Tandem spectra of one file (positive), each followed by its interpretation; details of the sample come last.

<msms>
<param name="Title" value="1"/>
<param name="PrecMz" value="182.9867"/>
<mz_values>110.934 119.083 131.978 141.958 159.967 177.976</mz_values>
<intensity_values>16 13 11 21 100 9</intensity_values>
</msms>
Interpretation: Likely inorganic or metal-containing ion. Retention time: 96 s.

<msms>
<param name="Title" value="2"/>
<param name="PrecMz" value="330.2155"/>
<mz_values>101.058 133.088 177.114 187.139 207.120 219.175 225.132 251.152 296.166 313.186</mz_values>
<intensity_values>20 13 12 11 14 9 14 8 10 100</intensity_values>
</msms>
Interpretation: Ranked ion formulas (unconfirmed): C17H29N3NaO2+ (score 0.12, explains 62%). Retention time: 113 s.

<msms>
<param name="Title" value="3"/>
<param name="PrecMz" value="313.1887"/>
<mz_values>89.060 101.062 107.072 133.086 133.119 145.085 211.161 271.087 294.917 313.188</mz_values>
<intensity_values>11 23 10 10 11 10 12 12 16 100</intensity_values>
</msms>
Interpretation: Ion formula probably C13H29O8+. A better scan would help confirm this. Retention time: 113 s.

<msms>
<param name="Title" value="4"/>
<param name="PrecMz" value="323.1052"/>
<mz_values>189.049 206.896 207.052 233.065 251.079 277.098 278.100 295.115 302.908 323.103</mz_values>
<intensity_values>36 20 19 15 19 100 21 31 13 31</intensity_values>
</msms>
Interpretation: Ion formula probably C18H15N2O4+. A better scan would help confirm this. Retention time: 91 s.
Annotated peaks: 323.103 C18H15N2O4+ (precursor); 277.098 C17H13N2O2+ (loss of CH2O2); 251.079 C15H11N2O2+ (loss of C3H4O2)

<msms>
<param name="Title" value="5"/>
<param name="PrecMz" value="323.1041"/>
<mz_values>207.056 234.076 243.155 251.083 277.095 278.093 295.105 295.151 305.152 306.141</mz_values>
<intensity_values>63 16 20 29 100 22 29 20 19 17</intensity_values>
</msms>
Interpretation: Ion formula probably C18H15N2O4+. A better scan would help confirm this. Retention time: 89 s.
Annotated peaks: 295.105 C17H15N2O3+ (loss of CO); 277.095 C17H13N2O2+ (loss of CH2O2); 251.083 C15H11N2O2+ (loss of C3H4O2); 234.076 C12H12NO4+ (loss of C6H3N); 207.056 C13H7N2O+

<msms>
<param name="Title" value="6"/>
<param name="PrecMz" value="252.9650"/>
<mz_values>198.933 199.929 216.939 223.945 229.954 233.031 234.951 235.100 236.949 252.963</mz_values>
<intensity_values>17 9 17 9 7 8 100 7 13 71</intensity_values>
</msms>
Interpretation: Likely inorganic or metal-containing ion. Retention time: 100 s.

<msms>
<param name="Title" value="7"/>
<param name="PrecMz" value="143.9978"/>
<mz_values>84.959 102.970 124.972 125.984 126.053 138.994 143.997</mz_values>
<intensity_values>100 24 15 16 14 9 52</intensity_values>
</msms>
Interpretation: Likely inorganic or metal-containing ion. Retention time: 95 s.

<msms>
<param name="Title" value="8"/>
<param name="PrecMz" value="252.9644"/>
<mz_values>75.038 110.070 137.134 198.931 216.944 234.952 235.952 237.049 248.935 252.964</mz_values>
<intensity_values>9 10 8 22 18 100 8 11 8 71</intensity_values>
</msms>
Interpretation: Likely inorganic or metal-containing ion. Retention time: 99 s.

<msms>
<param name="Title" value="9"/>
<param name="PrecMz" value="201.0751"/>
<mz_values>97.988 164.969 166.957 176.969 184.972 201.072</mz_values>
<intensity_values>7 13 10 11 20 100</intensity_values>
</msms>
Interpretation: Likely inorganic or metal-containing ion. A better scan would help confirm this. Retention time: 92 s.

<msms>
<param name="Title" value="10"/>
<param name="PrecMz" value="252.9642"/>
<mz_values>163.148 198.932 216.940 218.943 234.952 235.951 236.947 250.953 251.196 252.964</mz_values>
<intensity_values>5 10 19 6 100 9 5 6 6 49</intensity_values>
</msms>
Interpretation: Likely inorganic or metal-containing ion. Retention time: 92 s.

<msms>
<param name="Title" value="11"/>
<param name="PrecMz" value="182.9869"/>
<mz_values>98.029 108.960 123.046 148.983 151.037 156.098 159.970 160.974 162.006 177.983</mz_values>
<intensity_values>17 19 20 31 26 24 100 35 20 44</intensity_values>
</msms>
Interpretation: Likely inorganic or metal-containing ion. A better scan would help confirm this. Retention time: 117 s.

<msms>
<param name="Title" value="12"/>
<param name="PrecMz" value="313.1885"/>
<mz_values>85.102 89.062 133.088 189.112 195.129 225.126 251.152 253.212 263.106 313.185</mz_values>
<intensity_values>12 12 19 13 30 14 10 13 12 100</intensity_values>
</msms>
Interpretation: Ion formula probably C13H29O8+. A better scan would help confirm this. Retention time: 112 s.

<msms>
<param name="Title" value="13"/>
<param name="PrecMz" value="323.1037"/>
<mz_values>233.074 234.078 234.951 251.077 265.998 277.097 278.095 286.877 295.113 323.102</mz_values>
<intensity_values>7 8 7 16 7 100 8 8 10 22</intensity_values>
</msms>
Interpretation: Ion formula probably C18H15N2O4+. A better scan would help confirm this. Retention time: 88 s.
Annotated peaks: 323.102 C18H15N2O4+ (precursor); 277.097 C17H13N2O2+ (loss of CH2O2); 234.078 C12H12NO4+ (loss of C6H3N)

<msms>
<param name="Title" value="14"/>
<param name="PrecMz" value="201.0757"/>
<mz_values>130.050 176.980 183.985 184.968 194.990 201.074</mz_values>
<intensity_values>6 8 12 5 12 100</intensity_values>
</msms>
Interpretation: Likely inorganic or metal-containing ion. A better scan would help confirm this. Retention time: 104 s.

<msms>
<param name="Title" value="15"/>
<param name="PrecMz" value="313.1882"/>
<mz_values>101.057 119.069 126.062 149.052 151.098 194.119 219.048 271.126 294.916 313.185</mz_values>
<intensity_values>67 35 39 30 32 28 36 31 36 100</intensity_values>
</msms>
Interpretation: Ion formula probably C13H29O8+. A better scan would help confirm this. Some main peaks are unassigned, so the spectrum may be mixed. Retention time: 111 s.

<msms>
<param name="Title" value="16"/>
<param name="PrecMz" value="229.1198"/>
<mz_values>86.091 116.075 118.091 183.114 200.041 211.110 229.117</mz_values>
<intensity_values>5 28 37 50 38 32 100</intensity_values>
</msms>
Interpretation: Ion formula C10H17N2O4+; adduct and structure open. A better scan would help confirm this. Retention time: 89 s.

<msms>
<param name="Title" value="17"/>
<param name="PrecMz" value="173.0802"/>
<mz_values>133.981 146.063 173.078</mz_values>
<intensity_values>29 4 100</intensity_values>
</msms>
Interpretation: Ion formula probably C6H14NaO4+. This ion alone may not settle the call. Retention time: 97 s.

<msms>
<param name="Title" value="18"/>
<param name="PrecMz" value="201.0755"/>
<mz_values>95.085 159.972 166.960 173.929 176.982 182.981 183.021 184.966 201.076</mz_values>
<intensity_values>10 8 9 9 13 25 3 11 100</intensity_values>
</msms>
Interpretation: Likely inorganic or metal-containing ion. Retention time: 99 s.

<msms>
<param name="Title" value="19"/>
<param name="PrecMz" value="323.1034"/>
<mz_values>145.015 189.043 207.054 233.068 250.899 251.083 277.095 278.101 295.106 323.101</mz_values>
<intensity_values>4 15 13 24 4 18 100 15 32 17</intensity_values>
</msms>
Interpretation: Neutral losses: CH2O2 to 277.095. Ranked ion formulas (unconfirmed): C10H19N4O6S+ (score 0.10, explains 88%). Retention time: 107 s.

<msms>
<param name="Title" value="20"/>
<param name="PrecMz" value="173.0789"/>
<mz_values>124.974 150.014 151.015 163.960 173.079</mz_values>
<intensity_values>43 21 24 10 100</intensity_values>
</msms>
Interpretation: Ion formula probably C6H14NaO4+. This ion alone may not settle the call. Retention time: 95 s.

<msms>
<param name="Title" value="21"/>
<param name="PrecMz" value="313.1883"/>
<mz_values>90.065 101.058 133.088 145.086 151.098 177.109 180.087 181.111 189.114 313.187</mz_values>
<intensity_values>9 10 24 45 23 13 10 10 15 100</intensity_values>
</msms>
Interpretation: Ion formula C13H29O8+; adduct and structure open. A better scan would help confirm this. Retention time: 114 s.

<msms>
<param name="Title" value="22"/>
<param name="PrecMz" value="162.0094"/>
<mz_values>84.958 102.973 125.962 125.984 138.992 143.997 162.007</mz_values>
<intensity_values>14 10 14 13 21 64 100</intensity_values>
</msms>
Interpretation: Likely inorganic or metal-containing ion. Retention time: 91 s.

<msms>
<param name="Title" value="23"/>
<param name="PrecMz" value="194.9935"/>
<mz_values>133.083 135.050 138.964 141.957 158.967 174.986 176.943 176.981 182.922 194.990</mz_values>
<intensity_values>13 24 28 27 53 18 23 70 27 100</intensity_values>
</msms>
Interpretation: Likely inorganic or metal-containing ion. A better scan would help confirm this. Retention time: 94 s.

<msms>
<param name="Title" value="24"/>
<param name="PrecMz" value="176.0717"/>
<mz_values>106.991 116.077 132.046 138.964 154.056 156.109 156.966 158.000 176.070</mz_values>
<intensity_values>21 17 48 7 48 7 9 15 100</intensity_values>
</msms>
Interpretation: Ion formula probably C10H10NO2+. Retention time: 114 s.

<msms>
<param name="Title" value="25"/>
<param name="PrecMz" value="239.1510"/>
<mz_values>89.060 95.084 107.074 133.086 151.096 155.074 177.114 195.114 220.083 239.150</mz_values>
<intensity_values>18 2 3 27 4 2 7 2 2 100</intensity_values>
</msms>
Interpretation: [M+H]+ of C10H22O6, probably pentaethylene glycol, OCCOCCOCCOCCOCCO. Likely class: Organooxygen compounds. Retention time: 102 s.
Annotated peaks: 239.150 C10H23O6+ (precursor); 177.114 C8H17O4+ (loss of C2H6O2); 151.096 C6H15O4+ (loss of C4H8O2); 133.086 C6H13O3+; 95.084 C7H11+; 89.060 C4H9O2+
Chance of each structure for C10H22O6 [M+H]+: pentaethylene glycol, OCCOCCOCCOCCOCCO (89%); something else (11%)

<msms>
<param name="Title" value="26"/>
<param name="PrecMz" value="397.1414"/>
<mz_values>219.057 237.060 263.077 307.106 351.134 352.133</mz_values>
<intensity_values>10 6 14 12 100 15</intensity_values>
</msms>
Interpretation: Neutral losses: CH2O2 to 351.134. Ranked ion formulas (unconfirmed): C21H21N2O6+ (score 0.59, explains 78%). If right, neutral C21H20N2O6, [M+H]+. Retention time: 116 s.

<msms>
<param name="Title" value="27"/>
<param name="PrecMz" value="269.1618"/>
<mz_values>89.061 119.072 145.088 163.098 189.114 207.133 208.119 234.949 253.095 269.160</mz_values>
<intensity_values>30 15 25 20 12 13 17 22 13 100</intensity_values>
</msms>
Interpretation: Small ions: 89.061 C4H9O2+. Commonly read as 89.061 (polyethylene glycol unit), though other structures fit. Retention time: 106 s.

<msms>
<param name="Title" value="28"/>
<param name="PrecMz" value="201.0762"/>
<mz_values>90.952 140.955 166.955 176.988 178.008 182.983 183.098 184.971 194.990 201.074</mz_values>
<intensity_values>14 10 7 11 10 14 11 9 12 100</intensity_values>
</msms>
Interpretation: Likely inorganic or metal-containing ion. A better scan would help confirm this. Retention time: 112 s.

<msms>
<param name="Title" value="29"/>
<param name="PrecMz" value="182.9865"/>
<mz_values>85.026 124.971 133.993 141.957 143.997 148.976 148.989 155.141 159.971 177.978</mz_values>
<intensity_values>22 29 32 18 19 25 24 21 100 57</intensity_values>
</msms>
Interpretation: Likely inorganic or metal-containing ion. A better scan would help confirm this. Retention time: 114 s.

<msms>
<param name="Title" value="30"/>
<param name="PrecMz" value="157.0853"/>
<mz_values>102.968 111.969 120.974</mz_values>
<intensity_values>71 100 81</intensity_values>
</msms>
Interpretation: Ion formula probably C6H14NaO3+. A better scan would help confirm this. Retention time: 98 s.

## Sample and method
Organism: Homo sapiens
Acquired on: maXis
Preparation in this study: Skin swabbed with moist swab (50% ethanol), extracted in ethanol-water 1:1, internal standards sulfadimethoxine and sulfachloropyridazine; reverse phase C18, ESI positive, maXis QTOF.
Run details: clinical group: healthy; method: C18 reverse phase, ESI positive, maXis; material: facial skin swab; extract: ethanol-water 1:1
Data set: Shiseido skin samples
